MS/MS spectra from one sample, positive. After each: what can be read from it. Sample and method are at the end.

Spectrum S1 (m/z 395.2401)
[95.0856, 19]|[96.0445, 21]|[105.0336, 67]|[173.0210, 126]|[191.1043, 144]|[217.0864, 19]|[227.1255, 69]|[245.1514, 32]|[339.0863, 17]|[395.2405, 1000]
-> Peaks explained: 245.1514 C14H22NaO2+, 227.1255 C10H20NaO4+, 191.1043 C10H16NaO2+, 105.0336 C7H5O+, 95.0856 C7H11+. Best ion formula, uncertain: C20H36NaO6+. Retention 5.8 min.

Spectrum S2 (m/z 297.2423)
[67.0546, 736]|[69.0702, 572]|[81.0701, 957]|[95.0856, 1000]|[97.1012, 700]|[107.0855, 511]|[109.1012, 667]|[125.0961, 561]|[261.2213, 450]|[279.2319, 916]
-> Losses from the precursor: H2O to 279.2319, 2 H2O to 261.2213. Fragment formulas: 95.0856 C7H11+, 81.0701 C6H9+. Tentatively the lipid FA 18:1;O2 (C18H34O4, [M+H-H2O]+). Retention 5.6 min.

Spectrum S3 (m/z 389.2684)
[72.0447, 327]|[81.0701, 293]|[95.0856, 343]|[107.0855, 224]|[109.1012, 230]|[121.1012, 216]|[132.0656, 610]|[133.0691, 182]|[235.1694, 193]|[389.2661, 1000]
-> Small ions: 132.0656 C5H10NO3+, 109.1012 C8H13+, 95.0856 C7H11+, 81.0701 C6H9+, 72.0447 C3H6NO+. Formula: undetermined. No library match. Retention 5.7 min.

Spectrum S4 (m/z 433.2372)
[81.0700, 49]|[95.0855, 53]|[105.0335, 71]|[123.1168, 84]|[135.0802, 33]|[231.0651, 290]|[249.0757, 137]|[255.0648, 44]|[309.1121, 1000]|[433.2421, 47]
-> Peaks explained: 309.1121 C19H17O4+, 231.0651 C13H11O4+, 123.1168 C9H15+. Likely formula C28H32O4 ([M+H]+, ion C28H33O4+). Retention 5.6 min.
Structure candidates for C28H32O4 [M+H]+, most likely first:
  4% C=C(C)C(CC=C(C)C)Cc1c(O)c2c(c(C(=O)c3ccccc3)c1O)OC(C)(C)C=C2 (in silico)
  4% CC(C)=CCCC(C)=CCc1c(O)c2c(c(C(=O)c3ccccc3)c1O)OC(C)(C)C=C2 (in silico)
  3% CC(C)=CCCC(C)=CCc1c(O)c(C(=O)c2ccccc2)c(O)c2c1OC(C)(C)C=C2 (in silico)
  89% not listed

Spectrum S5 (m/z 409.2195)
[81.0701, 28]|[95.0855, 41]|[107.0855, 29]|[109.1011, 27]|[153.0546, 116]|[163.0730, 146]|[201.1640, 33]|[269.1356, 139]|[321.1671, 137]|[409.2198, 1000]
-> Fragment formulas: 321.1671 C16H26NaO5+, 269.1356 C12H22NaO5+, 201.1640 C15H21+, 163.0730 C8H12NaO2+, 153.0546 C8H9O3+, 95.0855 C7H11+. Best ion formula, uncertain: C20H34NaO7+. Retention 5.7 min.

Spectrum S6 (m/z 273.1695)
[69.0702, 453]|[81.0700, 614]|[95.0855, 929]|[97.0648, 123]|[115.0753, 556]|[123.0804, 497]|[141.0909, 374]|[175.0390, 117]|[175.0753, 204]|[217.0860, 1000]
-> Fragment formulas: 115.0753 C6H11O2+, 95.0855 C7H11+, 81.0700 C6H9+. Best ion formula, uncertain: C14H25O5+. Retention 6.0 min.

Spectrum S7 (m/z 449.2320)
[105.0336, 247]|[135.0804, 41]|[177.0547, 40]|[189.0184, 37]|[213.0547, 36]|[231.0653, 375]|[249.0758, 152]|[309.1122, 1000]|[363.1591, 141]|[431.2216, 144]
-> Losses from the precursor: H2O to 431.2216. Main product ions: 431.2216 C28H31O4+, 363.1591 C23H23O4+, 309.1122 C19H17O4+, 249.0758 C13H13O5+, 231.0653 C13H11O4+, 105.0336 C7H5O+. Likely formula C28H32O5 ([M+H]+, ion C28H33O5+). Class: Benzene and substituted derivatives. Retention 5.7 min.

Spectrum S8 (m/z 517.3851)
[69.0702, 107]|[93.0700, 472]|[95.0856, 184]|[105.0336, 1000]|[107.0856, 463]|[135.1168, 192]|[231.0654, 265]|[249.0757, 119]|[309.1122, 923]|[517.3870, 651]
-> Small ions: 135.1168 C10H15+, 107.0856 C8H11+, 95.0856 C7H11+, 93.0700 C7H9+, 69.0702 C5H9+. Formula: undetermined. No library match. Retention 5.7 min.

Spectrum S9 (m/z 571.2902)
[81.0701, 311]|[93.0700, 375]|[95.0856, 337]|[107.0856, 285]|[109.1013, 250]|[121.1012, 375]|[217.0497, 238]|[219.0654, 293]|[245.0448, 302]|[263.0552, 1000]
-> Fragments: 263.0552 C13H11O6+, 245.0448 C13H9O5+, 219.0654 C12H11O4+, 95.0856 C7H11+, 93.0700 C7H9+, 81.0701 C6H9+. Best ion formula, uncertain: C32H43O9+. Retention 5.9 min.

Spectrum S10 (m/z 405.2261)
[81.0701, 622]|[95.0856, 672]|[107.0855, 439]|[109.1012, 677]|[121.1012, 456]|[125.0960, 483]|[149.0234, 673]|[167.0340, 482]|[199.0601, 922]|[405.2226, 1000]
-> Candidate ion formulas, none certain: C23H33O6+, score 0.86. Assuming C23H33O6+: fragment formulas: 199.0601 C9H11O5+, 149.0234 C8H5O3+, 125.0960 C8H13O+, 109.1012 C8H13+, 95.0856 C7H11+, 81.0701 C6H9+. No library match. Retention 5.8 min.

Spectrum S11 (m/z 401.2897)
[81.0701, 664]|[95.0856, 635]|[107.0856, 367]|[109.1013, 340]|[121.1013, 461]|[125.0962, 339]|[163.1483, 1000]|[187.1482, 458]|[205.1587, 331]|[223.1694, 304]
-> Assigned ions: 163.1483 C12H19+, 95.0856 C7H11+, 81.0701 C6H9+. Best ion formula, uncertain: C22H41O6+. Retention 5.9 min.

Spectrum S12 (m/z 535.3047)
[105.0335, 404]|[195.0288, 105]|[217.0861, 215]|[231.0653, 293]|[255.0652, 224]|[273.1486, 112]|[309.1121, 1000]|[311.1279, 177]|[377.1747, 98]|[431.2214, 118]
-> Fragment formulas: 309.1121 C19H17O4+, 255.0652 C15H11O4+, 231.0653 C13H11O4+, 105.0335 C7H5O+. Likely formula C33H42O6 ([M+H]+, ion C33H43O6+). Retention 5.6 min.

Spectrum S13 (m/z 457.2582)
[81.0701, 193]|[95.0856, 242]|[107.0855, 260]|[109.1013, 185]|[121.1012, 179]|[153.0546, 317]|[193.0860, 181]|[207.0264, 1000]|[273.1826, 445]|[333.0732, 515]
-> Main product ions: 193.0860 C11H13O3+, 153.0546 C8H9O3+, 109.1013 C8H13+, 107.0855 C8H11+, 95.0856 C7H11+, 81.0701 C6H9+. The ion is C27H37O6+. Retention 5.6 min.

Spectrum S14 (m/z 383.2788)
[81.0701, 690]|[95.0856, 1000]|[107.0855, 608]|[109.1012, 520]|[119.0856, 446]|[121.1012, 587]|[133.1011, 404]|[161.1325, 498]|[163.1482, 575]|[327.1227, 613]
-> Main product ions: 163.1482 C12H19+, 161.1325 C12H17+, 109.1012 C8H13+, 107.0855 C8H11+, 95.0856 C7H11+, 81.0701 C6H9+. Likely formula C22H38O5 ([M+H]+, ion C22H39O5+). Class: Fatty Acyls. Retention 5.9 min.

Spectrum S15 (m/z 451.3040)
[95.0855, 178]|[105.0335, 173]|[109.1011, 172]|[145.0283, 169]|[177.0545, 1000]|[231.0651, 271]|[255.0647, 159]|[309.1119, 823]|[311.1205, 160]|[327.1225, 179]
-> Small ions: 109.1011 C8H13+, 95.0855 C7H11+. Formula: undetermined. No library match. Retention 6.0 min.

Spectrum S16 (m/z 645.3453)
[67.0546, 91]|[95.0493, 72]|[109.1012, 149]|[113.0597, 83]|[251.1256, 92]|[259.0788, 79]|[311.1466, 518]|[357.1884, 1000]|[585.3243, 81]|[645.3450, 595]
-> Small ions: 113.0597 C6H9O2+, 109.1012 C8H13+, 95.0493 C6H7O+, 67.0546 C5H7+. Candidate ion formulas, none certain: C30H54NaO13+, score 0.35. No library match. Retention 5.7 min.

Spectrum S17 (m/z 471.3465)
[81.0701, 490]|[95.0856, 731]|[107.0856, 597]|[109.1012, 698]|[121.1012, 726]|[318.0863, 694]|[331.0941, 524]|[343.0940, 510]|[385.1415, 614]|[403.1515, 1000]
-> The ion is C30H47O4+. Class: Prenol lipids. Retention 5.9 min.
Structure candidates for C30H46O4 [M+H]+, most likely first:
  7% enoxolone, CC1(C(=O)O)CCC2(C)CCC3(C)C(=CC(=O)C4C5(C)CCC(O)C(C)(C)C5CCC43C)C2C1
  3% 11-Keto-beta-boswellic acid, CC1CCC2(C)CCC3(C)C(=CC(=O)C4C5(C)CCC(O)C(C)(C(=O)O)C5CCC43C)C2C1C
  90% not listed

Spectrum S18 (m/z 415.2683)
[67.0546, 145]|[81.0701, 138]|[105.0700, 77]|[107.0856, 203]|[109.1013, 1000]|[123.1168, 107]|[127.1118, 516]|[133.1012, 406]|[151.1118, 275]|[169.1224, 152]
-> Fragments: 151.1118 C10H15O+, 133.1012 C10H13+, 127.1118 C8H15O+, 109.1013 C8H13+. Likely formula C22H38O7 ([M+H]+, ion C22H39O7+). Retention 5.9 min.
Structure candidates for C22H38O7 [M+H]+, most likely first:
  16% CCCCCC1CC(O)CC(=O)OC(CCCCC)CC(OC(C)=O)CC(=O)O1 (in silico)
  84% not listed

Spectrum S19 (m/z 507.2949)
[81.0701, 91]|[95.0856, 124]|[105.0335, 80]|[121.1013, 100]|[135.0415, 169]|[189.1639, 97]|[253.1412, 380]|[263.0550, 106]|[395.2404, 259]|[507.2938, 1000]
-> Best ion formula, uncertain: C28H43O8+. This spectrum alone may not be enough to confirm it. Retention 5.9 min.

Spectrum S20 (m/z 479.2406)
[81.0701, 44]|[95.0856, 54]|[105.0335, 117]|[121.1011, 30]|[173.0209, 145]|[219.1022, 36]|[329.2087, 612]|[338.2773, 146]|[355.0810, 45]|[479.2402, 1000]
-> Main product ions: 329.2087 C19H30NaO3+, 219.1022 C13H15O3+, 173.0209 C8H6NaO3+, 105.0335 C7H5O+, 95.0856 C7H11+, 81.0701 C6H9+. Likely formula C27H36O6 ([M+Na]+, ion C27H36NaO6+). Retention 6.0 min.

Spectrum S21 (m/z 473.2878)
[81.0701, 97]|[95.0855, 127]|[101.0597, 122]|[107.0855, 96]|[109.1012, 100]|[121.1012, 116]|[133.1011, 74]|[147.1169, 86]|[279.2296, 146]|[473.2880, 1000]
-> Peaks explained: 279.2296 C16H32NaO2+, 95.0855 C7H11+. Best ion formula, uncertain: C26H42NaO6+. Retention 6.0 min.

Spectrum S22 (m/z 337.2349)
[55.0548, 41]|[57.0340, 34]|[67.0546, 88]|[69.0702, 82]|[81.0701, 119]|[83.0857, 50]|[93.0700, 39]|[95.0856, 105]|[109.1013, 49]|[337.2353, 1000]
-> Fragments: 95.0856 C7H11+, 81.0701 C6H9+, 69.0702 C5H9+, 67.0546 C5H7+. Best ion formula, uncertain: C18H34NaO4+. Retention 5.6 min.

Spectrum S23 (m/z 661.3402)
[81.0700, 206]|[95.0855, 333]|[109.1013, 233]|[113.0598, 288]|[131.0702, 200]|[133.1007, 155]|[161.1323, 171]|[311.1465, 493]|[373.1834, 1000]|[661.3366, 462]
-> Small ions: 131.0702 C6H11O3+, 113.0598 C6H9O2+, 109.1013 C8H13+, 95.0855 C7H11+, 81.0700 C6H9+. Candidate ion formulas, none certain: C30H54NaO14+, score 0.38. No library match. Retention 5.6 min.

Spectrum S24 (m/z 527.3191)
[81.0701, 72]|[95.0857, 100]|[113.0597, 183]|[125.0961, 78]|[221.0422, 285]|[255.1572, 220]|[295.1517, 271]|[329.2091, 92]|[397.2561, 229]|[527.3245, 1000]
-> Small ions: 125.0961 C8H13O+, 113.0597 C6H9O2+, 95.0857 C7H11+, 81.0701 C6H9+. Candidate ion formulas, none certain: C26H48NaO9+, score 0.22. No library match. Retention 5.5 min.

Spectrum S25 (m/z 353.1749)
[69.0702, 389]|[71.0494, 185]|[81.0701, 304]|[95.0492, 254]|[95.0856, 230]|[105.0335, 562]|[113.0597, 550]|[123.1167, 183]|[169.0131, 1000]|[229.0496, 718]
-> Peaks explained: 229.0496 C13H9O4+, 105.0335 C7H5O+. Best ion formula, uncertain: C22H25O4+. Retention 6.0 min.

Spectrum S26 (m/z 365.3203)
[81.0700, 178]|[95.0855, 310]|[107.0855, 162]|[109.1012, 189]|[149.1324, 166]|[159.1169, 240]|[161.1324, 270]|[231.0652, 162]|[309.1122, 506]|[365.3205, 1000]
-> Assigned ions: 161.1324 C12H17+, 159.1169 C12H15+, 109.1012 C8H13+, 95.0855 C7H11+. Best ion formula, uncertain: C27H41+. Retention 5.8 min.

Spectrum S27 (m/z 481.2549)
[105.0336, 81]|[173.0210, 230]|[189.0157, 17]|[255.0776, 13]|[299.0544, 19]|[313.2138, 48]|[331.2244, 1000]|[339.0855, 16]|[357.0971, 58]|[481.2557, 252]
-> Candidate ion formulas, none certain: C27H38NaO6+, score 0.16. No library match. Retention 5.7 min.

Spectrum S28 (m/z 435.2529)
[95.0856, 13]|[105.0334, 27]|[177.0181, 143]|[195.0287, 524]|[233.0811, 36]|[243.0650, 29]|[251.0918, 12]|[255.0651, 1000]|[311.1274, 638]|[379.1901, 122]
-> Losses from the precursor: C4H8 to 379.1901. Main product ions: 311.1274 C19H19O4+, 255.0651 C15H11O4+, 177.0181 C9H5O4+. Likely formula C28H34O4 ([M+H]+, ion C28H35O4+). Class: Benzene and substituted derivatives. Retention 6.0 min.

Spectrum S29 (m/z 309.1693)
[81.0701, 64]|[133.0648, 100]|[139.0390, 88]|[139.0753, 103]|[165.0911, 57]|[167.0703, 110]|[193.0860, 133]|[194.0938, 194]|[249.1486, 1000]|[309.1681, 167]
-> Losses from the precursor: C2H4O2 to 249.1486. Assigned ions: 249.1486 C15H21O3+, 193.0860 C11H13O3+. Likely formula C17H24O5 ([M+H]+, ion C17H25O5+). Retention 5.5 min.

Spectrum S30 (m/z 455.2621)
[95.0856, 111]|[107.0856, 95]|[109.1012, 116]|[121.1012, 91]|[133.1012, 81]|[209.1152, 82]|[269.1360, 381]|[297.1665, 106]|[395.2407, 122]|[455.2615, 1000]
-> Losses from the precursor: C2H4O2 to 395.2407. Small ions: 133.1012 C10H13+, 109.1012 C8H13+, 107.0856 C8H11+, 95.0856 C7H11+. Candidate ion formulas, none certain: C22H40NaO8+, score 0.08. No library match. Retention 5.9 min.

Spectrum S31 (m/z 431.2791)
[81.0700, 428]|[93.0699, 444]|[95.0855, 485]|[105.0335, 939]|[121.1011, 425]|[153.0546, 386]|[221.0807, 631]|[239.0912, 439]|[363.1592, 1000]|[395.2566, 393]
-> Main product ions: 221.0807 C12H13O4+, 105.0335 C7H5O+, 95.0855 C7H11+, 93.0699 C7H9+. Likely formula C26H38O5 ([M+H]+, ion C26H39O5+). Retention 6.0 min.
Structure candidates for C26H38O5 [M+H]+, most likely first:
  18% CC(C)=CCC1(C)C(=O)C(C(=O)C(C)C)=C(O)C2=C1OC(C)(C)C1CCC(C)(O)C1C2
  6% C=C(C)C1CCC(C)(O)C(C2=C(O)C(C)(CC=C(C)C)C(=O)C(C(=O)C(C)C)=C2O)C1
  76% not listed

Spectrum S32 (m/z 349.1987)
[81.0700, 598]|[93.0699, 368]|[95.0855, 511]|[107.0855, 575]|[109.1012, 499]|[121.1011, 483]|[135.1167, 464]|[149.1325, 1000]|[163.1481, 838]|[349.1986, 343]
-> Best ion formula, uncertain: C18H30NaO5+. This ion alone may not settle the call. Retention 6.0 min.

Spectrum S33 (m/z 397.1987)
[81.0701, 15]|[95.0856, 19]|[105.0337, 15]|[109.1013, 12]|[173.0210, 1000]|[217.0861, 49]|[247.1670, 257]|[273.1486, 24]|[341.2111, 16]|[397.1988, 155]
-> Assigned ions: 247.1670 C14H24NaO2+, 173.0210 C8H6NaO3+. Likely formula C22H30O5 ([M+Na]+, ion C22H30NaO5+). Retention 5.9 min.

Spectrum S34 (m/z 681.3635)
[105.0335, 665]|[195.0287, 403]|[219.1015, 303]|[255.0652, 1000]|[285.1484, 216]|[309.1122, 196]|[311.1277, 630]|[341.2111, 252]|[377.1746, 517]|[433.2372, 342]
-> Fragments: 311.1277 C19H19O4+, 255.0652 C15H11O4+, 105.0335 C7H5O+. Best ion formula, uncertain: C39H53O10+. Retention 5.7 min.

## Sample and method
Source given for the study: environmental samples
Acquired on: Q Exactive
Preparation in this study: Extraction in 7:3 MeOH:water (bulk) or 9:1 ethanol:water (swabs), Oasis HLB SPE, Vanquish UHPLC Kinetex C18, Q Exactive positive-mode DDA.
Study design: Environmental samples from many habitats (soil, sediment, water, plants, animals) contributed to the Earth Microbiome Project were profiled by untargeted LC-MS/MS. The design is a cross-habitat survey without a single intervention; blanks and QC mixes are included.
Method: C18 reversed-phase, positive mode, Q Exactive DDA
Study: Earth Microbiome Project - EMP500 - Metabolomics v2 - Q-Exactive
